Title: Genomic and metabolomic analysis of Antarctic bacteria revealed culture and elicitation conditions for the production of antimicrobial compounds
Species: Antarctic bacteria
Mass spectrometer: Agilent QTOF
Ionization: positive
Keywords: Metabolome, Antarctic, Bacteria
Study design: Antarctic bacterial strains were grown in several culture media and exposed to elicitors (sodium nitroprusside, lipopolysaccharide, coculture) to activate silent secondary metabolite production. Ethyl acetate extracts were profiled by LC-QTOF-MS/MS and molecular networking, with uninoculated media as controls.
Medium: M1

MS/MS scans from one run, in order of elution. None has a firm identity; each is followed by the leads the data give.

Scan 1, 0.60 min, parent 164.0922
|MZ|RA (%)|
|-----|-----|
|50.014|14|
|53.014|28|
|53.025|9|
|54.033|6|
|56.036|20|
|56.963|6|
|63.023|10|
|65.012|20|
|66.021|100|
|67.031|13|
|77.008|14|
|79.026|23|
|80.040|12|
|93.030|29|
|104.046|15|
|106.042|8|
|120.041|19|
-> [M+H]+ of C7H9N5; best candidate, uncertain: 6-dimethylaminopurine, CN(C)c1ncnc2nc[nH]c12. (p = 0.66).
Annotated peaks: 65.012 C3HN2+ (C4H9N3 lost) | 54.033 C3H4N+ | 53.014 C2HN2+
Structure candidates for C7H9N5 [M+H]+, most likely first: 6-dimethylaminopurine, CN(C)c1ncnc2nc[nH]c12, p=66% | not listed, p=34%

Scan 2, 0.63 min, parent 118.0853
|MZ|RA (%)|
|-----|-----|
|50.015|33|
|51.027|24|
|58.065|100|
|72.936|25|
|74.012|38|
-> Ion formula probably C5H12NO2+. (p = 0.89).
Annotated peaks: 58.065 C3H8N+ (C2H4O2 lost)

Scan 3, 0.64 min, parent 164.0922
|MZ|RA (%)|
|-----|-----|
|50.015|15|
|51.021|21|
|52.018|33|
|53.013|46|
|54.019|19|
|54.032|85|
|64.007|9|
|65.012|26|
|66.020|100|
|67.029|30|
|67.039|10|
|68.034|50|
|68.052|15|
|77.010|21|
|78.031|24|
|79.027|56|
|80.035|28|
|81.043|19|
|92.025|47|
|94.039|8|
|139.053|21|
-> C7H10N5+; most likely C7H9N5 as [M+H]+. No structure assigned. Much of the strong signal is not assigned to this ion.

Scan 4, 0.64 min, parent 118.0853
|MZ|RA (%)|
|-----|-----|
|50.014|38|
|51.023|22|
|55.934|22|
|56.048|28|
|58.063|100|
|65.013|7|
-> Ion formula probably C5H12NO2+. (p = 0.56).
Annotated peaks: 58.063 C3H8N+ (C2H4O2 lost) | 56.048 C3H6N+ (C2H6O2 lost) | 51.023 C4H3+ (CH9NO2 lost)

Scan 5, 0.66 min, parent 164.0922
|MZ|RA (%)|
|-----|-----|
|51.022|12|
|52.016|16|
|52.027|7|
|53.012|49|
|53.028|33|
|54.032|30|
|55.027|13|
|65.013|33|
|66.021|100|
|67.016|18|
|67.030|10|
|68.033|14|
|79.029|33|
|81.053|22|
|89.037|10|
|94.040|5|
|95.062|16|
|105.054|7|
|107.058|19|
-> Likely 6-dimethylaminopurine, CN(C)c1ncnc2nc[nH]c12 (C7H9N5, [M+H]+). (p = 0.81).
Annotated peaks: 107.058 C6H7N2+ (CH3N3 lost) | 95.062 C5H7N2+ (C2H3N3 lost) | 94.040 C4H4N3+ (C3H6N2 lost) | 79.029 C4H3N2+ (C3H7N3 lost) | 67.030 C3H3N2+ (C4H7N3 lost) | 65.013 C3HN2+ (C4H9N3 lost) | 55.027 C2H3N2+ | 54.032 C3H4N+ | 53.012 C2HN2+ | 51.022 C4H3+
Structure candidates for C7H9N5 [M+H]+, most likely first: 6-dimethylaminopurine, CN(C)c1ncnc2nc[nH]c12, p=81% | not listed, p=19%

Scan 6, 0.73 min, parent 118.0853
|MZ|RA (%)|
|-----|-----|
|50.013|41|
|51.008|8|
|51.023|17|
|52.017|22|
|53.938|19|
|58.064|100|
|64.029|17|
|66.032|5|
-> Ion formula probably C5H12NO2+. Likely class: Carboxylic acids and derivatives. (p = 0.79).
Annotated peaks: 58.064 C3H8N+ (C2H4O2 lost) | 52.017 C3H2N+ (C2H10O2 lost) | 51.023 C4H3+ (CH9NO2 lost)

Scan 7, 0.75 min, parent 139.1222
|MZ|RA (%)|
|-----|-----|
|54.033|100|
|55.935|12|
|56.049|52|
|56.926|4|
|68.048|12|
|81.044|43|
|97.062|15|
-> Ion formula C8H15N2+; adduct and structure open. (p = 0.99).
Annotated peaks: 81.044 C4H5N2+ (C4H10 lost) | 68.048 C4H6N+ (C4H9N lost) | 56.049 C3H6N+ (C5H9N lost) | 54.033 C3H4N+ (C5H11N lost)
Structure candidates for C8H15N2 [M]+, most likely first: C4mim, CCCCn1cc[n+](C)c1, p=30% | 1,2-dimethyl-3-propylimidazol-1-ium, CCCn1cc[n+](C)c1C, p=5% | not listed, p=65%

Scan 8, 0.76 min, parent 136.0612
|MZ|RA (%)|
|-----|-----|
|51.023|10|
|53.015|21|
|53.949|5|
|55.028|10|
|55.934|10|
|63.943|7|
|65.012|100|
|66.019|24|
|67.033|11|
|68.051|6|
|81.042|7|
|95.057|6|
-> Ion formula C5H6N5+; adduct and structure open. A better scan would help confirm this. (p = 0.97).
Annotated peaks: 65.012 C3HN2+ (C2H5N3 lost) | 55.028 C2H3N2+ (C3H3N3 lost)
